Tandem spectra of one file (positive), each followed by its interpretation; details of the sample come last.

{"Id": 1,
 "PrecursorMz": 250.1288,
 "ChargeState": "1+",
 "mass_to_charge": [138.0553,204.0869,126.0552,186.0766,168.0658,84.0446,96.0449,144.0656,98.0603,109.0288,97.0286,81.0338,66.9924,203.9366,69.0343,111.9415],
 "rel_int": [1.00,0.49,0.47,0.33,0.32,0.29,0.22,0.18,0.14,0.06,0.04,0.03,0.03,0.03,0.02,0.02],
 "ann": ["C7H8NO2+ (C3H12O4 lost)","C8H14NO5+ (C2H6O lost)","C6H8NO2+ (C4H12O4 lost)","C8H12NO4+ (C2H8O2 lost)","C8H10NO3+ (C2H10O3 lost)","C4H6NO+ (C6H14O5 lost)","C5H6NO+ (C5H14O5 lost)","C6H10NO3+ (C4H10O3 lost)","C5H8NO+ (C5H12O5 lost)","C6H5O2+ (C4H15NO4 lost)","","","","","",""]}
[M+H]+ of C10H19NO6; best candidate, uncertain: CCOC1OC(CO)C(O)C(O)C1NC(C)=O. Likely class: Organooxygen compounds. Retention 4.2 min.
Structure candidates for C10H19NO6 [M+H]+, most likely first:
CCOC1OC(CO)C(O)C(O)C1NC(C)=O 59%
something else 41%

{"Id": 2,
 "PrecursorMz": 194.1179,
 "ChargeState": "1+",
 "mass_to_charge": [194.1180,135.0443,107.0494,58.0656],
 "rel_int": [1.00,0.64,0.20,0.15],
 "ann": ["C11H16NO2+ precursor","C8H7O2+ (C3H9N lost)","C7H7O+ (C4H9NO lost)","C3H8N+ (C8H8O2 lost)"]}
[M]+ of C11H16NO2; a weak lead is (4-carboxyphenyl)methyl-trimethylazanium, C[N+](C)(C)Cc1ccc(C(=O)O)cc1 or something close to it. Retention 4.2 min.
Structure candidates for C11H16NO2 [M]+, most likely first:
(4-carboxyphenyl)methyl-trimethylazanium, C[N+](C)(C)Cc1ccc(C(=O)O)cc1 35%
(3-carboxyphenyl)methyl-trimethylazanium, C[N+](C)(C)Cc1cccc(C(=O)O)c1 6%
something else 59%

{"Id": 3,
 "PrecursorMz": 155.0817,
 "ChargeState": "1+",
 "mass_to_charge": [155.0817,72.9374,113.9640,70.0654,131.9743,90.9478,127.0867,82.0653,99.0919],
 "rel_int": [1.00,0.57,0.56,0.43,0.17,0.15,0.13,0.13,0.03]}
Composition C7H11N2O2+; not identified further. Retention 4.2 min.

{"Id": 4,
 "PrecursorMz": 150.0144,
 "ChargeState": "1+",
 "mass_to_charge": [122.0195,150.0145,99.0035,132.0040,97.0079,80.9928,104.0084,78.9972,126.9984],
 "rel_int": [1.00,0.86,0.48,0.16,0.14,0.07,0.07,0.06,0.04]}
Precursor loses H2O to 132.0040, CO to 122.0195. Retention 4.2 min.

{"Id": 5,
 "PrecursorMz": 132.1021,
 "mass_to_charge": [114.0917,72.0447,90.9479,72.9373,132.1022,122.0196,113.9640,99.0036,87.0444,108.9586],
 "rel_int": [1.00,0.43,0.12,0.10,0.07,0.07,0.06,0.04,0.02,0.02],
 "ann": ["C6H12NO+ (H2O lost)","C3H6NO+ (C3H8O lost)","","","C6H14NO2+ precursor","","","","",""]}
[M+H]+ of C6H13NO2; a weak lead is 4-hydroxy-N,N-dimethylbutanamide, CN(C)C(=O)CCCO or something close to it. Retention 4.3 min.
Structure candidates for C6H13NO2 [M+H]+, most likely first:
4-hydroxy-N,N-dimethylbutanamide, CN(C)C(=O)CCCO 55%
3-hydroxy-N,N-dimethylbutanamide, CC(O)CC(=O)N(C)C 4%
N-ethyl-3-hydroxybutanamide, CCNC(=O)CC(C)O 3%
something else 38%

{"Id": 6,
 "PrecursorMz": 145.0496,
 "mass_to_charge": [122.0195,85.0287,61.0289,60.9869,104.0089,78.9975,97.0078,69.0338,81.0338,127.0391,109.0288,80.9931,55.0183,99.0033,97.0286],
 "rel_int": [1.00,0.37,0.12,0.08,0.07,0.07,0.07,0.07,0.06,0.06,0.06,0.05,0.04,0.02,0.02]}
Composition C6H9O4+; not identified further. Some main peaks are unassigned, so the spectrum may be mixed. Retention 4.4 min.

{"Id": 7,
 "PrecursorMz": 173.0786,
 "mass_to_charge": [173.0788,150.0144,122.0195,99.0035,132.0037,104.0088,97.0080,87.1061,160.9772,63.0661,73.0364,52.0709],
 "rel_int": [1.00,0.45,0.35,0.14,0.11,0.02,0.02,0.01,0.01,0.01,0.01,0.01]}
Best ion formula, uncertain: C6H14NaO4+. The call may need more than this one scan. Some main peaks are unassigned, so the spectrum may be mixed. Retention 4.4 min.

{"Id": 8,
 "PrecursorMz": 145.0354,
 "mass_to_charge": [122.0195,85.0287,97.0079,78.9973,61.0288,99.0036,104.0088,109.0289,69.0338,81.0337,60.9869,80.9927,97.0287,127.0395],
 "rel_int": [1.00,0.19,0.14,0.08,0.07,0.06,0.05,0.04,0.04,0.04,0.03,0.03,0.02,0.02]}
By mass alone: 85.0287 C4H5O2+. Retention 4.5 min.

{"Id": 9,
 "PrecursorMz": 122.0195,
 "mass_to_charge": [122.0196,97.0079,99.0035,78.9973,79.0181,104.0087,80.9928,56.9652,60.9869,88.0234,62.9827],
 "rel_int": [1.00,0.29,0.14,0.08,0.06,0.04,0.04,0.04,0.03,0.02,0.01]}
Precursor loses H2O to 104.0087. Retention 4.7 min.

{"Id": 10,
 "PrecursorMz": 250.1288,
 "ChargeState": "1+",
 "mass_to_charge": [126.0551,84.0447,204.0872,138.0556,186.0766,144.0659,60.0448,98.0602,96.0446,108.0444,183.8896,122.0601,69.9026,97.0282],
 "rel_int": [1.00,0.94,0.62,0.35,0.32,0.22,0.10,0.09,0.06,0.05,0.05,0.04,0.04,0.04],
 "ann": ["C6H8NO2+ (C4H12O4 lost)","C4H6NO+ (C6H14O5 lost)","C8H14NO5+ HexNAc oxonium","C7H8NO2+ (C3H12O4 lost)","C8H12NO4+ (C2H8O2 lost)","C6H10NO3+ (C4H10O3 lost)","C2H6NO+ (C8H14O5 lost)","C5H8NO+ (C5H12O5 lost)","C5H6NO+ (C5H14O5 lost)","C6H6NO+ (C4H14O5 lost)","","C7H8NO+ (C3H12O5 lost)","",""]}
[M+H]+ of C10H19NO6, probably CCOC1OC(CO)C(O)C(O)C1NC(C)=O. Retention 4.7 min.
Structure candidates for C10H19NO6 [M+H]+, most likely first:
CCOC1OC(CO)C(O)C(O)C1NC(C)=O 70%
something else 30%

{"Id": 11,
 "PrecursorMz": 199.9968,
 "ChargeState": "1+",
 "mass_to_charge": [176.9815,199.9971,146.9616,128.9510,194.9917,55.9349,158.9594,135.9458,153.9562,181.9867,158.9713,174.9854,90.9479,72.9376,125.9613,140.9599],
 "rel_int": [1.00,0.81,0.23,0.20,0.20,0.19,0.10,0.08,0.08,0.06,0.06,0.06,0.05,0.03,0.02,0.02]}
Reads as inorganic or metal-containing ion. Retention 4.8 min.

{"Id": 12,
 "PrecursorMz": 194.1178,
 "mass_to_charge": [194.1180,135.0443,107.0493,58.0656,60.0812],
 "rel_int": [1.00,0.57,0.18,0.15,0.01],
 "ann": ["C11H16NO2+ precursor","C8H7O2+ (C3H9N lost)","C7H7O+ (C4H9NO lost)","C3H8N+ (C8H8O2 lost)",""]}
[M]+ of C11H16NO2; a weak lead is (4-carboxyphenyl)methyl-trimethylazanium, C[N+](C)(C)Cc1ccc(C(=O)O)cc1 or something close to it. Retention 4.9 min.
Structure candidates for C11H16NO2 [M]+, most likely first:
(4-carboxyphenyl)methyl-trimethylazanium, C[N+](C)(C)Cc1ccc(C(=O)O)cc1 35%
(3-carboxyphenyl)methyl-trimethylazanium, C[N+](C)(C)Cc1cccc(C(=O)O)c1 6%
something else 59%

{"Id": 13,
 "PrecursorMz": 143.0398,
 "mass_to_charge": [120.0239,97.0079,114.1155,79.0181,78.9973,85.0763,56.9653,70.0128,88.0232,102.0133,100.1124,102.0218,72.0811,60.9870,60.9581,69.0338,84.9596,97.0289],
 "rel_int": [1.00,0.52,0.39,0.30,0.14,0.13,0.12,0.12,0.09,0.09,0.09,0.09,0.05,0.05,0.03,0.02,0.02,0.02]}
No confident match or formula. Retention 4.9 min.

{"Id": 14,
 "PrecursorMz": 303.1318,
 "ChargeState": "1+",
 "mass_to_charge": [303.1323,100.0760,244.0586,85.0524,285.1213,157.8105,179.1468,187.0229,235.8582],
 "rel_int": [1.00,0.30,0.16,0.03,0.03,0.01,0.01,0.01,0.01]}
Precursor loses C3H9N to 244.0586. By mass alone: 100.0760 C5H10NO+. Candidate ion formulas, none certain: C14H20N2NaO4+, score 0.28. Retention 5.0 min.

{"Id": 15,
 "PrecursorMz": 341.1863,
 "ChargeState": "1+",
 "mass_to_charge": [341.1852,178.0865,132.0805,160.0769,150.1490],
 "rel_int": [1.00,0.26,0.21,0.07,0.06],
 "ann": ["C20H25N2O3+ precursor","C10H12NO2+ (C10H13NO lost)","C9H10N+","C10H10NO+ (C10H15NO2 lost)",""]}
Likely formula C20H24N2O3 ([M+H]+, ion C20H25N2O3+). Retention 5.1 min.

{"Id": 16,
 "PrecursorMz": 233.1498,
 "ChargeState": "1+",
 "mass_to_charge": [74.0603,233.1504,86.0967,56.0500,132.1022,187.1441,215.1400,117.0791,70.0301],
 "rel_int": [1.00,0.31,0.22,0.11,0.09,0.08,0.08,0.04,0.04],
 "ann": ["C3H8NO+ (C7H13NO3 lost)","C10H21N2O4+ precursor","C5H12N+ (C5H9NO4 lost)","C3H6N+ (C7H15NO4 lost)","C6H14NO2+ (C4H7NO2 lost)","C9H19N2O2+ (CH2O2 lost)","C10H19N2O3+ (H2O lost)","",""]}
Likely formula C10H20N2O4 ([M+H]+, ion C10H21N2O4+). Retention 5.2 min.
Structure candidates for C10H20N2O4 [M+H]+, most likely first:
Threonylleucine, CC(C)CC(NC(=O)C(N)C(C)O)C(=O)O 30%
Thr-Ile, CCC(C)C(NC(=O)C(N)C(C)O)C(=O)O 10%
something else 60%

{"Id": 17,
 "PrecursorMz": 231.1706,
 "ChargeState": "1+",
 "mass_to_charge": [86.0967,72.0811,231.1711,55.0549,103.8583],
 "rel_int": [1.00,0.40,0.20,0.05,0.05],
 "ann": ["C5H12N+ (C6H11NO3 lost)","C4H10N+ (C7H13NO3 lost)","C11H23N2O3+ precursor","C4H7+ (C7H16N2O3 lost)",""]}
[M+H]+ of C11H22N2O3; a weak lead is ValylIsoleucine, CCC(C)C(NC(=O)C(N)C(C)C)C(=O)O or something close to it. Likely class: Carboxylic acids and derivatives. Retention 5.5 min.

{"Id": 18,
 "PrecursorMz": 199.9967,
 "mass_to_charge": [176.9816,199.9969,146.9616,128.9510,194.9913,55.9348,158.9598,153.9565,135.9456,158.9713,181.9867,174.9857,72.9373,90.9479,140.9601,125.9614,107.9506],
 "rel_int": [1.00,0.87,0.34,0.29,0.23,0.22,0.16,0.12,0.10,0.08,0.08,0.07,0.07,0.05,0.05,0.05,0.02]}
Reads as inorganic or metal-containing ion. Retention 5.6 min.

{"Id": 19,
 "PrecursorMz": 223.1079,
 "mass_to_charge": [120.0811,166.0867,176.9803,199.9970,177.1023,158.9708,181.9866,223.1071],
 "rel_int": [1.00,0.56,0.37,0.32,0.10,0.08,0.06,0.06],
 "ann": ["C8H10N+ (C3H5NO3 lost)","C9H12NO2+ (C2H3NO lost)","","","C10H13N2O+ (CH2O2 lost)","","","C11H15N2O3+ precursor"]}
[M+H]+ of C11H14N2O3; probably Glycyl-phenylalanine, NCC(=O)NC(Cc1ccccc1)C(=O)O or a near isomer. Retention 5.7 min.
Structure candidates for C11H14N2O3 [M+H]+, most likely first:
Glycyl-phenylalanine, NCC(=O)NC(Cc1ccccc1)C(=O)O 89%
something else 11%

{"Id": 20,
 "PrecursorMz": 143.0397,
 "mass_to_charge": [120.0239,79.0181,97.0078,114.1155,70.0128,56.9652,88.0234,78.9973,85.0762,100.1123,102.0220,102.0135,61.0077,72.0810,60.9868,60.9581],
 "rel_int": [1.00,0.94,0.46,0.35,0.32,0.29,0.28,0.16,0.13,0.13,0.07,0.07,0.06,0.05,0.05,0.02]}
Unassigned. Retention 5.9 min.

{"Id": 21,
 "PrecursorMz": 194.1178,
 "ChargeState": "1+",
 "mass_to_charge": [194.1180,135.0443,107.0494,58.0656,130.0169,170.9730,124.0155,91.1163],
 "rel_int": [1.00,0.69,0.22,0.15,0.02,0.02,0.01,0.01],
 "ann": ["C11H16NO2+ precursor","C8H7O2+ (C3H9N lost)","C7H7O+ (C4H9NO lost)","C3H8N+ (C8H8O2 lost)","","","",""]}
[M]+ of C11H16NO2; a weak lead is (4-carboxyphenyl)methyl-trimethylazanium, C[N+](C)(C)Cc1ccc(C(=O)O)cc1 or something close to it. Retention 5.9 min.
Structure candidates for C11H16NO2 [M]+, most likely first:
(4-carboxyphenyl)methyl-trimethylazanium, C[N+](C)(C)Cc1ccc(C(=O)O)cc1 35%
(3-carboxyphenyl)methyl-trimethylazanium, C[N+](C)(C)Cc1cccc(C(=O)O)c1 6%
something else 59%

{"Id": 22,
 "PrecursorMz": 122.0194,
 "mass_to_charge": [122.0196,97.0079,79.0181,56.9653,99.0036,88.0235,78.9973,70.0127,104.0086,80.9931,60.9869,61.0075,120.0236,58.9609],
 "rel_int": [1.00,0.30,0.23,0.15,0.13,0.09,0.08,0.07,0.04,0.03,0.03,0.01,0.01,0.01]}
Precursor loses H2O to 104.0086. Retention 5.9 min.

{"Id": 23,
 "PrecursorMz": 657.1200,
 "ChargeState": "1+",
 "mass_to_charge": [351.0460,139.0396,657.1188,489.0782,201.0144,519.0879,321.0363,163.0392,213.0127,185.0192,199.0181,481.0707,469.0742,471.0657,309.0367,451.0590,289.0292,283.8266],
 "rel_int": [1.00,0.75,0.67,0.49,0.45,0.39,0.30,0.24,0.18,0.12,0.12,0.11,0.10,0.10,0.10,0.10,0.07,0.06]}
By mass alone: 139.0396 C7H7O3+. Retention 6.0 min.

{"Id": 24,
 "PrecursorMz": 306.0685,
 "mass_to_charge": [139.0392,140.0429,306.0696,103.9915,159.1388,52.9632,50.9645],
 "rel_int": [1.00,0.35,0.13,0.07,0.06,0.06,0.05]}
By mass alone: 139.0392 C7H7O3+. Retention 6.0 min.

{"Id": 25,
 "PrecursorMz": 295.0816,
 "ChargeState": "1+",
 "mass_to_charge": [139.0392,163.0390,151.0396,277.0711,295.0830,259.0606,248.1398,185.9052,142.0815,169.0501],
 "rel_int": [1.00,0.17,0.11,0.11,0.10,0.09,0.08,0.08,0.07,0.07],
 "ann": ["C7H7O3+ (C7H8O4 lost)","C9H7O3+ (C5H8O4 lost)","C8H7O3+ (C6H8O4 lost)","C14H13O6+ (H2O lost)","C14H15O7+ precursor","C14H11O5+ (2 H2O lost)","","","","C8H9O4+ (C6H6O3 lost)"]}
Best ion formula, uncertain: C14H15O7+. The call may need more than this one scan. Retention 6.5 min.

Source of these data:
The study covers: Eurotium cristatum, Cladosporium tenuissimum, Penicillium sp., Penicillium oxalicum
Sample metadata: method: Q Exactive; treatment: EGCG bioconversion by fungus; medium: tea-based medium
Project: 15 fungal isolates bioconversion EGCG
MassIVE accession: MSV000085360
